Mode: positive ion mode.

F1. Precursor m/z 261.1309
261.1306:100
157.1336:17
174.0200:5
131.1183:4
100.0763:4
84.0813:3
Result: Low-mass fragments fit 131.1183 C6H15N2O+, 100.0763 C5H10NO+, 84.0813 C5H10N+. Collision energy 30.

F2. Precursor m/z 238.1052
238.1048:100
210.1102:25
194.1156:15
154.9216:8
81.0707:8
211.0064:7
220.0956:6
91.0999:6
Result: Tentative composition C10H17NNaO4+. Confidence 0.71. Collision energy 30.
Possible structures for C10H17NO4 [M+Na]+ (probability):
5-hydroxyoct-1-enoylglycine, CCCC(O)CCC(C=O)=NCC(=O)O, p=0.11
something else, p=0.89

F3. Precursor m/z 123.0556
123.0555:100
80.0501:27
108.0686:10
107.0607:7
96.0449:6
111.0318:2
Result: [M+H]+ of C6H6N2O; a weak lead is Nicotinamide, NC(=O)c1cccnc1 or something close to it. Class: Pyridines and derivatives. Confidence 0.52. Collision energy 30.
Possible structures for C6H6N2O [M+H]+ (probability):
Nicotinamide, NC(=O)c1cccnc1, p=0.48
Isonicotinamide, NC(=O)c1ccncc1, p=0.20
something else, p=0.32

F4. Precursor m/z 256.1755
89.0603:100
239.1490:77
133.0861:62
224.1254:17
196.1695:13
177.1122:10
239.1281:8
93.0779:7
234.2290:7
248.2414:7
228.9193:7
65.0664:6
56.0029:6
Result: Likely pentaethylene glycol, OCCOCCOCCOCCOCCO (C10H22O6, [M+NH4]+). Class: Organooxygen compounds. Confidence 0.88. Collision energy 30.
Possible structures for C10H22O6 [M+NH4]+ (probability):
pentaethylene glycol, OCCOCCOCCOCCOCCO, p=0.88
something else, p=0.12

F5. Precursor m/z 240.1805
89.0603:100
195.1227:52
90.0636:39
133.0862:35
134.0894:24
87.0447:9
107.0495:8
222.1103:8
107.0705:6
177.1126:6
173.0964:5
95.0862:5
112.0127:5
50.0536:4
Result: Likely 3,6,9,12-Tetraoxatetradecan-1-ol, CCOCCOCCOCCOCCO (C10H22O5, [M+NH4]+). Class: Organooxygen compounds. Confidence 0.74. Collision energy 30.
Possible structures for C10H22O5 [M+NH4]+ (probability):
3,6,9,12-Tetraoxatetradecan-1-ol, CCOCCOCCOCCOCCO, p=0.74
something else, p=0.26

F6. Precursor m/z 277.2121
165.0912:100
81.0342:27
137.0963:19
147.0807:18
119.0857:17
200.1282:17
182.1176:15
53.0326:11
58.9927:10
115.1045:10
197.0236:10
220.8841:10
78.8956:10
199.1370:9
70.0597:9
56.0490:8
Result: Candidate ion formulas, none certain: C13H29N2O4+, score 0.09. Collision energy 30.

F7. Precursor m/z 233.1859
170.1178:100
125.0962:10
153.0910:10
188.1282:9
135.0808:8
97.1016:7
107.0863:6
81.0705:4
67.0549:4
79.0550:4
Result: C11H25N2O3+; most likely C11H21NO3 as [M+NH4]+. No structure assigned. Confidence 0.83. Collision energy 30.
Possible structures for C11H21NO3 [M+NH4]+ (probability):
CN(C)C(=O)CCCCCCCC(=O)O (in silico), p=0.08
ethyl 9-amino-9-oxononanoate, CCOC(=O)CCCCCCCC(N)=O, p=0.06
something else, p=0.86

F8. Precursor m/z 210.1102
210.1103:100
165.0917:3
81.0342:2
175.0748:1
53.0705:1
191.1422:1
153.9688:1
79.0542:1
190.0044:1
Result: The ion is C9H17NNaO3+. Another ion of the same compound would help confirm this. Collision energy 30.

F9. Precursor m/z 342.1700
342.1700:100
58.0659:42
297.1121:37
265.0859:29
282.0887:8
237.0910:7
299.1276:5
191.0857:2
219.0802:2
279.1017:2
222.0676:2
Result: The ion is C20H24NO4+. Class: Aporphines. Confidence 1.00. Collision energy 30.
Possible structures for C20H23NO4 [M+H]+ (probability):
Magnoflorine, COc1cc2c3c(c1[O-])-c1c(ccc(OC)c1O)CC3[N+](C)(C)CC2, p=0.30
something else, p=0.70

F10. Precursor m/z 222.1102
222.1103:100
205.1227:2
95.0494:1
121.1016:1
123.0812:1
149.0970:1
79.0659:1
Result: The ion is C10H17NNaO3+. Another ion of the same compound would help confirm this. Confidence 0.98. Collision energy 30.

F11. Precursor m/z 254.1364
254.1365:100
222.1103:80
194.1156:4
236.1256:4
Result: Candidate ion formulas, none certain: C11H21NNaO4+, score 0.34. Losses from the precursor: CH4O to 222.1103. Collision energy 30.

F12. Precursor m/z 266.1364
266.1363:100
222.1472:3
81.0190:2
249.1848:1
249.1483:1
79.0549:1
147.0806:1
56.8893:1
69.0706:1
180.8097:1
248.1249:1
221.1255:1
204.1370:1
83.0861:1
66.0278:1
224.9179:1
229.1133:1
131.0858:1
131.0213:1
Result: Tentative composition C12H21NNaO4+. Confidence 0.75. Collision energy 30.

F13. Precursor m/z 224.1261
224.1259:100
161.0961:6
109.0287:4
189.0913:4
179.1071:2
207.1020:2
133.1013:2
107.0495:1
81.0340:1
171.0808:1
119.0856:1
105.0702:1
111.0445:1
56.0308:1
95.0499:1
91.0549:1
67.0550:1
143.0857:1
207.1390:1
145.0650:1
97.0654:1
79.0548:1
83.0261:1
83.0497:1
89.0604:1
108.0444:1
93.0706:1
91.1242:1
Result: The ion is C10H19NNaO3+. Another ion of the same compound would help confirm this. Collision energy 30.

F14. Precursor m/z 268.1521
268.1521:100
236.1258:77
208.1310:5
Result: C12H23NNaO4+; most likely C12H23NO4 as [M+Na]+. No structure assigned. Confidence 0.86. Collision energy 30.

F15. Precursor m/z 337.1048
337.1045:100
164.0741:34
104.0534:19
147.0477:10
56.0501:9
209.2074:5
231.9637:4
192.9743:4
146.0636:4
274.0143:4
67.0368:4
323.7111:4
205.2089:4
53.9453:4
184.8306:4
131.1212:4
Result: The ion is C15H22KO6+. Another ion of the same compound would help confirm this. Collision energy 30.

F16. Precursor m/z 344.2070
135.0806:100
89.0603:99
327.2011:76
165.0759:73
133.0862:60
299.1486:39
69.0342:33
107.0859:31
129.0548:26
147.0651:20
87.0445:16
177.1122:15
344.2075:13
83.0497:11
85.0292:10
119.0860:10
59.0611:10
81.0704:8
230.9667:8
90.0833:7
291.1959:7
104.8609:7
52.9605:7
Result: Tentative composition C17H30NO6+. The call may need more than this one scan. Confidence 0.72. Collision energy 30.
